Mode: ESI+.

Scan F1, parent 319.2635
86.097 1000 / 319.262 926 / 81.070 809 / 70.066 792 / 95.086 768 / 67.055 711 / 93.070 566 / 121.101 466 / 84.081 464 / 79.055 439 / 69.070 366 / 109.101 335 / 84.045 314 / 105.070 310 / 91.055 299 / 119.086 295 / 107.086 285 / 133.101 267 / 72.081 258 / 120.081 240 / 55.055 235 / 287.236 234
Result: By mass alone: 86.097 C5H12N+, 81.070 C6H9+, 70.066 C4H8N+. RT 1.0 min.

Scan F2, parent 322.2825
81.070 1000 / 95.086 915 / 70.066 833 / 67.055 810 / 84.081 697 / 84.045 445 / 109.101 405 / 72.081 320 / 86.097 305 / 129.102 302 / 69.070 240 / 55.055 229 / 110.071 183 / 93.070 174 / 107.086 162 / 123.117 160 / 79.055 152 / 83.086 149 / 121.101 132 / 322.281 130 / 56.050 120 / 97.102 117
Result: By mass alone: 95.086 C7H11+, 81.070 C6H9+, 70.066 C4H8N+. RT 1.0 min.

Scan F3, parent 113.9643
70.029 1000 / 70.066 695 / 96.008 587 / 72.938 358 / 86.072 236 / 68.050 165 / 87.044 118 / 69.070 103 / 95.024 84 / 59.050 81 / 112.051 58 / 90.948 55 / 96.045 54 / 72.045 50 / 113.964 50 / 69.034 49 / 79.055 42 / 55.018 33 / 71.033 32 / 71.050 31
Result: Unassigned. RT 0.9 min.

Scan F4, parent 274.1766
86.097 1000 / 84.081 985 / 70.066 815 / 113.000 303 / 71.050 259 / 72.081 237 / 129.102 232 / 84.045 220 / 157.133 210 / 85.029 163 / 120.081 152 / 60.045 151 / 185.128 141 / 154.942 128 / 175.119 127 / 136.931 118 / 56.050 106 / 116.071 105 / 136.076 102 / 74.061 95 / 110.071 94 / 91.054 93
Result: Fragment formulas: 86.097 C5H12N+, 84.081 C5H10N+, 71.050 C4H7O+, 70.066 C4H8N+. Best ion formula, uncertain: C12H24N3O4+. (p = 0.54). RT 0.9 min.

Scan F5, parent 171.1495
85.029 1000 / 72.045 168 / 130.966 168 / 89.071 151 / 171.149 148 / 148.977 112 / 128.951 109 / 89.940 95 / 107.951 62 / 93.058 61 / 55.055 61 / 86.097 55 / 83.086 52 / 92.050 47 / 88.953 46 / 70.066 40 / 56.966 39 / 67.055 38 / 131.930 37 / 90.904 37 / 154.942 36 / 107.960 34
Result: Best ion formula, uncertain: C9H19N2O+. A better scan would help confirm this. Some main peaks are unassigned, so the spectrum may be mixed. RT 1.0 min.

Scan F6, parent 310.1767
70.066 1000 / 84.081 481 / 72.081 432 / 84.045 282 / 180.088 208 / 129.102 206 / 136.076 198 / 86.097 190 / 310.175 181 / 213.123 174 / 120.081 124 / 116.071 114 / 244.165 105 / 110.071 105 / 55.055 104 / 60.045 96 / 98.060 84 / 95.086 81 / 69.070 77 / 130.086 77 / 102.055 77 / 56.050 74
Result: Assigned ions: 84.081 C5H10N+, 72.081 C4H10N+, 70.066 C4H8N+. Tentatively Pro-Pro-Pro, O=C(O)C1CCCN1C(=O)C1CCCN1C(=O)C1CCCN1 or a related isomer (C15H23N3O4, [M+H]+). (p = 0.64). RT 0.9 min.
Chance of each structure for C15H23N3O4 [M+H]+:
- Pro-Pro-Pro, O=C(O)C1CCCN1C(=O)C1CCCN1C(=O)C1CCCN1 (0.64)
- something else (0.36)

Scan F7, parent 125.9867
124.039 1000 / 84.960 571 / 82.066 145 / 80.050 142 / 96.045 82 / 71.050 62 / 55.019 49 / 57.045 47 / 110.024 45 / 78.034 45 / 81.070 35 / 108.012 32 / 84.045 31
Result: Unknown. RT 1.0 min.

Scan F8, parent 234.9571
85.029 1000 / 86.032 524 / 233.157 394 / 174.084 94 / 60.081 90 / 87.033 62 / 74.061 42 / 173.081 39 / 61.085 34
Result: Likely inorganic or metal-containing ion. A better scan would help confirm this. (p = 0.78). RT 1.0 min.

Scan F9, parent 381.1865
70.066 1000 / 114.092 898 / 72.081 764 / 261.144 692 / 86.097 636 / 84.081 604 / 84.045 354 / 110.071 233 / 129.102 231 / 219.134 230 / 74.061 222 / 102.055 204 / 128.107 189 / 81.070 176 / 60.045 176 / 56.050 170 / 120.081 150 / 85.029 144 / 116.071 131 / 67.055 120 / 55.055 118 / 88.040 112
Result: Losses from the precursor: C6H10O5 to 219.134. Candidate ion formulas, none certain: C15H29N2O9+ (96% of fragment height). Assuming C15H29N2O9+: fragments: 261.144 C11H21N2O5+, 114.092 C6H12NO+, 72.081 C4H10N+, 70.066 C4H8N+. RT 1.0 min.

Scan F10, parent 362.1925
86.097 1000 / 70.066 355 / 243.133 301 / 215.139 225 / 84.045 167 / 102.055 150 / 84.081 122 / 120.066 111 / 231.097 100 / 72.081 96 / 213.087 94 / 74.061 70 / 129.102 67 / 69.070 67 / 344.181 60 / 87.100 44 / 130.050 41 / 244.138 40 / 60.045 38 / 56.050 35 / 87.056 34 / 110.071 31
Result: Fragment formulas: 243.133 C11H19N2O4+, 215.139 C10H19N2O3+, 102.055 C4H8NO2+, 86.097 C5H12N+, 84.045 C4H6NO+, 70.066 C4H8N+. Tentatively Ile-Glu-Thr, CCC(C)C(N)C(=O)NC(CCC(=O)O)C(=O)NC(C(=O)O)C(C)O or a related isomer (C15H27N3O7, [M+H]+). (p = 0.52). RT 1.0 min.
Chance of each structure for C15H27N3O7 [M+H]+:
- Ile-Glu-Thr, CCC(C)C(N)C(=O)NC(CCC(=O)O)C(=O)NC(C(=O)O)C(C)O (0.42)
- Leu-Glu-Thr, CC(C)CC(N)C(=O)NC(CCC(=O)O)C(=O)NC(C(=O)O)C(C)O (0.07)
- something else (0.51)

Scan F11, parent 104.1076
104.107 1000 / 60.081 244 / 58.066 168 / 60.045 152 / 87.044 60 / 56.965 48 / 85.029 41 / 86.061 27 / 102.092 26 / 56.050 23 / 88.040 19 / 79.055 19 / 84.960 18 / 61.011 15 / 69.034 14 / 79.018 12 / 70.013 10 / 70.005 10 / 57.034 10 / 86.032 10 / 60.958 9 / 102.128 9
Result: Losses from the precursor: C2H6O to 58.066. Fragment formulas: 60.081 C3H10N+, 60.045 C2H6NO+, 58.066 C3H8N+. Best ion formula, uncertain: C5H14NO+. (p = 0.83). RT 0.9 min.

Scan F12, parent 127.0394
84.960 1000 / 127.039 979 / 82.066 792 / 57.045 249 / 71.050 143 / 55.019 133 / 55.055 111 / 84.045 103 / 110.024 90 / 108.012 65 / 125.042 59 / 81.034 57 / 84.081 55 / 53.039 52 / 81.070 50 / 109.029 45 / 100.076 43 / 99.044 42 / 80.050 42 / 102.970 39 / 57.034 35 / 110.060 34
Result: Best ion formula, uncertain: C6H7O3+. A better scan would help confirm this. Some main peaks are unassigned, so the spectrum may be mixed. RT 1.0 min.

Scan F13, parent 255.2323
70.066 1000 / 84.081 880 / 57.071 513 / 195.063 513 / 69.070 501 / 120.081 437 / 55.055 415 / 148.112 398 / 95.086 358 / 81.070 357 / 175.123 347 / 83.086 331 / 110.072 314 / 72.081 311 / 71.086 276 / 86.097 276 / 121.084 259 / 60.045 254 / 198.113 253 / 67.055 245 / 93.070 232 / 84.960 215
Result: By mass alone: 69.070 C5H9+, 57.071 C4H9+, 55.055 C4H7+. RT 1.0 min.

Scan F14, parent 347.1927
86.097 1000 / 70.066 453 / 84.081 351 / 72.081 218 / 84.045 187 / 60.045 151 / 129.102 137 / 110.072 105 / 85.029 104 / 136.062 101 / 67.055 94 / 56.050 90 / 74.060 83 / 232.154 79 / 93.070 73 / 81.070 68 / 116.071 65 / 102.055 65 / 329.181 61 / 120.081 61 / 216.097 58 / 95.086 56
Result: Fragments: 86.097 C5H12N+, 84.081 C5H10N+, 70.066 C4H8N+. C14H27N4O6+; most likely C14H26N4O6 as [M+H]+. No structure assigned. (p = 0.90). RT 1.0 min.

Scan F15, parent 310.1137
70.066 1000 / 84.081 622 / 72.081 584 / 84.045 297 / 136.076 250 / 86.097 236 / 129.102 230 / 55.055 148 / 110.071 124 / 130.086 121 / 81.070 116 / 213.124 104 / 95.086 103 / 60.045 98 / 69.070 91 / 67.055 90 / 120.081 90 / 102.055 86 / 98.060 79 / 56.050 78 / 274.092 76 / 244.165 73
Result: Peaks explained: 136.076 C8H10NO+, 86.097 C5H12N+, 84.081 C5H10N+, 84.045 C4H6NO+, 72.081 C4H10N+, 70.066 C4H8N+. [M+H]+ of C11H19NO9; best candidate, uncertain: N-acetylneuraminate, CC(=O)NC1C(O)CC(O)(C(=O)O)OC1C(O)C(O)CO. (p = 0.66). RT 1.0 min.
Chance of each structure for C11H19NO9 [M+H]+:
- N-acetylneuraminate, CC(=O)NC1C(O)CC(O)(C(=O)O)OC1C(O)C(O)CO (0.66)
- Aceneuramic acid, CC(=O)NC(C(O)CC(=O)C(=O)O)C(O)C(O)C(O)CO (0.09)
- something else (0.25)

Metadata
MS platform: Q Exactive Plus
This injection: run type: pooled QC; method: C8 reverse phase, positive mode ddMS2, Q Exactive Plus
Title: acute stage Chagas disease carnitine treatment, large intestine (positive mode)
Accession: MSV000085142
